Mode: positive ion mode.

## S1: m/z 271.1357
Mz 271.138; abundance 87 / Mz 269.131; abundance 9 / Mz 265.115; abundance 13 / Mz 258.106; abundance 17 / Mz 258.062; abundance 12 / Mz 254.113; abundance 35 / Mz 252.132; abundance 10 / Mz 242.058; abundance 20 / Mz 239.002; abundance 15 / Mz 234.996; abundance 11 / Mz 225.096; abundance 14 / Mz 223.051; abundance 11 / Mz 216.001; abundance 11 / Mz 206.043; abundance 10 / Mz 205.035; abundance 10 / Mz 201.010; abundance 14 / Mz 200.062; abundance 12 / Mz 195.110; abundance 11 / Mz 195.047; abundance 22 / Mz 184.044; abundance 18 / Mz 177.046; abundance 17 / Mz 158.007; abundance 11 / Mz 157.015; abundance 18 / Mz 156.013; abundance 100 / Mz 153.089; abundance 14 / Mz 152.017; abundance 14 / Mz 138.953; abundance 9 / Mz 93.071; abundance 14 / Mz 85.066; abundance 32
Mass differences fit C2H6O to 225.096. Small ions: 93.071 C7H9+. Observed at 141 s.

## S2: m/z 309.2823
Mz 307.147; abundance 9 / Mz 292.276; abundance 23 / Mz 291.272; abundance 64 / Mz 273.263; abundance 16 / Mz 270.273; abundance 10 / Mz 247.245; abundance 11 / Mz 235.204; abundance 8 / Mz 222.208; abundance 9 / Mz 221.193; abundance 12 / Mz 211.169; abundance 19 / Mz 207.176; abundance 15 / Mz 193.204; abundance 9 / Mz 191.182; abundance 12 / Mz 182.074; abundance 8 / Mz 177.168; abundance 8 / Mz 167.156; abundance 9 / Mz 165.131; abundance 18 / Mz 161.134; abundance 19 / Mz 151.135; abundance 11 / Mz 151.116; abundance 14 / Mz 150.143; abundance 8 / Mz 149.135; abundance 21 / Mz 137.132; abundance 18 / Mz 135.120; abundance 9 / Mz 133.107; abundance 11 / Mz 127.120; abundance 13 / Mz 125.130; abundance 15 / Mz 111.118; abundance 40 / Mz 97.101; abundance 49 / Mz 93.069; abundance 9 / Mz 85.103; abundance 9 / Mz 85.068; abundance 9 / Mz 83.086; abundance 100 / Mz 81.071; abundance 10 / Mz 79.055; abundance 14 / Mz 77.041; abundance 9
Mass differences fit H2O to 291.272, 2 H2O to 273.263. Small ions: 97.101 C7H13+, 83.086 C6H11+, 81.071 C6H9+, 79.055 C6H7+. Observed at 463 s.

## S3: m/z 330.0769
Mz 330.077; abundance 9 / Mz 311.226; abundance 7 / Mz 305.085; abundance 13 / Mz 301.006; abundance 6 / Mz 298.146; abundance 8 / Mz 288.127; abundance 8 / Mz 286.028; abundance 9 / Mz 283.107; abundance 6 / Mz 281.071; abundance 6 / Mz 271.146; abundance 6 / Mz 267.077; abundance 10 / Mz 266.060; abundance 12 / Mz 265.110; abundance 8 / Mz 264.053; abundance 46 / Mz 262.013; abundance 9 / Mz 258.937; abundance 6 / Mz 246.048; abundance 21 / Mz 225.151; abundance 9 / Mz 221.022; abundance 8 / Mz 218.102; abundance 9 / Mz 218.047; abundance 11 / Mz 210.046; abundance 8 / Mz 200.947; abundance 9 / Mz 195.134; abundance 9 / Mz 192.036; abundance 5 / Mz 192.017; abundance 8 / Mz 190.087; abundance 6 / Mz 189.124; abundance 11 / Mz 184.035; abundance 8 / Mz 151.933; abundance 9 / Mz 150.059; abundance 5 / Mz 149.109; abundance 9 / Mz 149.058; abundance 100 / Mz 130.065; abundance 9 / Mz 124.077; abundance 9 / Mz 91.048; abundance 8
Mass differences fit CH2O2 + H2O to 266.060. Small ions: 130.065 C9H8N+, 124.077 C7H10NO+. Observed at 201 s.

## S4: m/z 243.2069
Mz 243.206; abundance 35; assignment precursor / Mz 235.145; abundance 12 / Mz 229.129; abundance 7 / Mz 225.165; abundance 6 / Mz 201.193; abundance 11 / Mz 201.022; abundance 8 / Mz 197.073; abundance 9 / Mz 183.152; abundance 8 / Mz 181.927; abundance 6 / Mz 181.111; abundance 7 / Mz 145.135; abundance 100; assignment C7H17N2O+ (loss of C6H10O) / Mz 144.085; abundance 7 / Mz 139.047; abundance 6 / Mz 128.108; abundance 14; assignment C7H14NO+ / Mz 107.051; abundance 7; assignment C7H7O+ / Mz 105.036; abundance 8 / Mz 87.100; abundance 7 / Mz 86.095; abundance 14
Best ion formula, uncertain: C13H27N2O2+. Confidence 0.51. Observed at 188 s.
Candidates for C13H26N2O2 [M+H]+, with the chance of each: N1-acetyl-N7-n-hexanoyl cadaverine, CCCCCC(=O)NCCCCCNC(C)=O (0.39); N1-acetyl-N7-4''-methyl-pentoyl cadaverine, CC(=O)NCCCCCNC(=O)CCC(C)C (0.05); none of these (0.56)

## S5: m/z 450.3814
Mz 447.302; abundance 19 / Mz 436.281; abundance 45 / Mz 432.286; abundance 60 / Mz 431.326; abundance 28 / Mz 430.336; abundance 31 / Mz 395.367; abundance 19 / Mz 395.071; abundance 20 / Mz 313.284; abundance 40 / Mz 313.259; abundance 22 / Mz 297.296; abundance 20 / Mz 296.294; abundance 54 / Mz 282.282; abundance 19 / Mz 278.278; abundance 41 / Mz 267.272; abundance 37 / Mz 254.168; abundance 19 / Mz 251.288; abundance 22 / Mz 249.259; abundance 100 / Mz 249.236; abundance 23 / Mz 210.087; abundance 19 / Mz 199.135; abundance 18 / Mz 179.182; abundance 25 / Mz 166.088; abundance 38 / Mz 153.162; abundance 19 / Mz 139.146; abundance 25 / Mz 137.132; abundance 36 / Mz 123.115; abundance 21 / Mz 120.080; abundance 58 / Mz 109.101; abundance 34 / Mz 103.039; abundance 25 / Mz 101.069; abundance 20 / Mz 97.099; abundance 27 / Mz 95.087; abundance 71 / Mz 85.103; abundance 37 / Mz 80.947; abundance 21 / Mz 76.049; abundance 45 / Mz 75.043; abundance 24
Small ions: 166.088 C9H12NO2+, 103.039 C4H7O3+, 95.087 C7H11+, 75.043 C3H7O2+. Observed at 387 s.

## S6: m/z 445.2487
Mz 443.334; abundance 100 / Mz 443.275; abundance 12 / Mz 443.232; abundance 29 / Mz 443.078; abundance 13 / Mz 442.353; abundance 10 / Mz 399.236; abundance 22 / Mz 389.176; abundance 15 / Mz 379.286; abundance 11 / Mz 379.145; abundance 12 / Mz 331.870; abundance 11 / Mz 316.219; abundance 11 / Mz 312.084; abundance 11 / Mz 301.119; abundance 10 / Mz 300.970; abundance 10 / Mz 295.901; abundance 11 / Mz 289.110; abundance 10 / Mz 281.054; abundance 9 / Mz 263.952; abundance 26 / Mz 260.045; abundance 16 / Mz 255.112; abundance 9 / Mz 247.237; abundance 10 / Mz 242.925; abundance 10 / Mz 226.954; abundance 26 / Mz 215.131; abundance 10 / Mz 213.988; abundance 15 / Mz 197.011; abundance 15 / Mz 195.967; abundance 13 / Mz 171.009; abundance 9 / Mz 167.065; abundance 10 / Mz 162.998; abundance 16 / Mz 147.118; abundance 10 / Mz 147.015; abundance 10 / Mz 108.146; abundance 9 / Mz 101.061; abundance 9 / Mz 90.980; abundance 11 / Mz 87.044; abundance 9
Small ions: 147.118 C11H15+, 87.044 C4H7O2+. Observed at 629 s.

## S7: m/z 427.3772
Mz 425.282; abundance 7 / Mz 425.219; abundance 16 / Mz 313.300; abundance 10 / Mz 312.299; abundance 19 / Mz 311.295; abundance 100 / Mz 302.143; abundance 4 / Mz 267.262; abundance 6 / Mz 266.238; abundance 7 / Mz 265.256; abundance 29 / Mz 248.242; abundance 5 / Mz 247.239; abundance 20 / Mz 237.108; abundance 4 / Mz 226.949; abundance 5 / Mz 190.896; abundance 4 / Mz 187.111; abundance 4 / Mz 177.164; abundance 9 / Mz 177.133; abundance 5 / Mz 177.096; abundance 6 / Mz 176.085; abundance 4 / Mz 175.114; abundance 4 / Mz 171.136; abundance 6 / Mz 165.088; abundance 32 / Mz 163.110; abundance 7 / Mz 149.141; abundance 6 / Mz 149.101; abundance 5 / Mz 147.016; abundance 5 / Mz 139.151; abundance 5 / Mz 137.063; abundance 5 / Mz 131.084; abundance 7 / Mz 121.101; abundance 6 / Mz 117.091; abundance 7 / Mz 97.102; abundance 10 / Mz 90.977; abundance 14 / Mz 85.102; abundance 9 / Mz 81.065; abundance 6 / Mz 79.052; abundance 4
Best ion formula, uncertain: C26H51O4+. Observed at 545 s.

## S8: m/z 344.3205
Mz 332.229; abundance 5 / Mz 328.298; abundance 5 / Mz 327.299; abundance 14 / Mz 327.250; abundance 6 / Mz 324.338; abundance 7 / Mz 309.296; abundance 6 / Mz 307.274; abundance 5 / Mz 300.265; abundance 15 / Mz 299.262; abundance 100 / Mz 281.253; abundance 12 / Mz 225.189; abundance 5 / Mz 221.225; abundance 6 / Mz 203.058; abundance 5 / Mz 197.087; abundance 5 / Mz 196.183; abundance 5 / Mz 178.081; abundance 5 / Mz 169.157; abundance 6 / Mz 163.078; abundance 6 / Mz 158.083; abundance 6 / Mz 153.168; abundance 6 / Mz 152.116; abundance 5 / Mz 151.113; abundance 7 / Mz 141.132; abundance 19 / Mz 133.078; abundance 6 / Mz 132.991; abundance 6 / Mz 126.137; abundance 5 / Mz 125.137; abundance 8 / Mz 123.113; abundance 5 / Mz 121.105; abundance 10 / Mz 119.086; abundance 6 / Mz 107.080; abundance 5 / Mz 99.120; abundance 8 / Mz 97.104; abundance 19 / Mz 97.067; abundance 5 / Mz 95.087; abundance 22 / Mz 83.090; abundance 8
Mass differences fit C2H7N to 299.262. Small ions: 119.086 C9H11+, 95.087 C7H11+. Observed at 458 s.

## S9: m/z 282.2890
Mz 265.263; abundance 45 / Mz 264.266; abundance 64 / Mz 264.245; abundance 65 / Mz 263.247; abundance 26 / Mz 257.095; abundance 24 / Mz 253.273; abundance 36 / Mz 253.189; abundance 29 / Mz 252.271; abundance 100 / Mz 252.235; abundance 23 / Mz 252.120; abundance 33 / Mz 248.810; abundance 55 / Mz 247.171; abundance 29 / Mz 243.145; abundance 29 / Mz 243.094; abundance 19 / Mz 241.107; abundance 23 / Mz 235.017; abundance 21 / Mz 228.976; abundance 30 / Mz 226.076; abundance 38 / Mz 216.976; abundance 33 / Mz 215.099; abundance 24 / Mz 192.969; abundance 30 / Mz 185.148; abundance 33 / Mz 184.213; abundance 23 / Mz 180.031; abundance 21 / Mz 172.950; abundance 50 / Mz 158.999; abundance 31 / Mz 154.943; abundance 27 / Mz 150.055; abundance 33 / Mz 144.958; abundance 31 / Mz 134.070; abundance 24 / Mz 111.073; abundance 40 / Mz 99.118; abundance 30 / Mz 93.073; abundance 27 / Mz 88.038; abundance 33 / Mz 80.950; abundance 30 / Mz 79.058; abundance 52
Mass differences fit NH3 to 265.263. Observed at 334 s.

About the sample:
Source: Homo sapiens
Mass spectrometer: impact
Run details: clinical group: healthy; method: C18 reverse phase, ESI positive, Maxis Impact HD; material: feces; time: day 24; extract: ethanol-water (9:1)
Dataset: Malawi Legume Study
Accession: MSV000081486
